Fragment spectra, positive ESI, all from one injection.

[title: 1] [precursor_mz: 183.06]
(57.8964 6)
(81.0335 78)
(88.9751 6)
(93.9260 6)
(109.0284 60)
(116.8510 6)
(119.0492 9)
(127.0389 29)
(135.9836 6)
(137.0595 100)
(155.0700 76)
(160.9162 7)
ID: Fragments with one fitting formula: 81.0335 C5H5O+. Formula: undetermined. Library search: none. RT 156 s.

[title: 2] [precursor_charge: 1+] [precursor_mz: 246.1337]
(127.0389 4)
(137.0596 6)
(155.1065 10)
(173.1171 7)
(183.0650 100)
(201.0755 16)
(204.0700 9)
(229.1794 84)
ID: Fragments with one fitting formula: 173.1171 C9H17O3+, 155.1065 C9H15O2+. Formula: undetermined. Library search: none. RT 162 s.

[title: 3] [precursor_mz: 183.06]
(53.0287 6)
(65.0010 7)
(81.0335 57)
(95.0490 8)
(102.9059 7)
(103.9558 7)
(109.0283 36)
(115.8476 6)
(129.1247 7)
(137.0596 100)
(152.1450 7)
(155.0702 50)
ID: Fragments with one fitting formula: 95.0490 C6H7O+, 81.0335 C5H5O+. Formula: undetermined. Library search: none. RT 181 s.

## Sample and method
Study organism: Bacteria
MS platform: LTQ Orbitrap
Material: fermentation extract (cells and resin, ethyl acetate)
Strain: isolate KP123
Medium: ISP-2 broth with sea salt
Method: LTQ Orbitrap positive mode
Study: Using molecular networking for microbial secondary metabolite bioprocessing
